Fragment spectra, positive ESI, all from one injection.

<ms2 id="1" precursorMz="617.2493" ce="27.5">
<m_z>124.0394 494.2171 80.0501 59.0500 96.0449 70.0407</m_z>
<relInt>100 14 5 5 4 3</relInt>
<ann>"C6H6NO2+" "C28H32NO7+" "C5H6N+" "C3H7O+" "C5H6NO+" ""</ann>
</ms2>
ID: Ion formula probably C34H37N2O9+.

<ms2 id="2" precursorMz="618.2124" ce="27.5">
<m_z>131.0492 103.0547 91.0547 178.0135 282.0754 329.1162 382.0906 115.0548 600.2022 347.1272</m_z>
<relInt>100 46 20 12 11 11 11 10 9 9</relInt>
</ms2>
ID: Fragments with one fitting formula: 115.0548 C9H7+, 103.0547 C8H7+, 91.0547 C7H7+. Tentative formulas, best first: C29H36N3O10S+, score 0.13. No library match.

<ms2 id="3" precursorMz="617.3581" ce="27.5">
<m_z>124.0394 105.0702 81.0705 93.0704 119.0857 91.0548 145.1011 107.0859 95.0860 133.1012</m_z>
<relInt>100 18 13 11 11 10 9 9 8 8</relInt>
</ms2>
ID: Fragments with one fitting formula: 145.1011 C11H13+, 133.1012 C10H13+, 124.0394 C6H6NO2+, 119.0857 C9H11+, 107.0859 C8H11+, 105.0702 C8H9+, 95.0860 C7H11+, 93.0704 C7H9+, 91.0548 C7H7+, 81.0705 C6H9+. Tentative formulas, best first: C37H49N2O6+, score 0.29. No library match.

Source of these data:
Source given for the study: Scutellaria barbata
Mass spectrometer: Q Exactive
Study: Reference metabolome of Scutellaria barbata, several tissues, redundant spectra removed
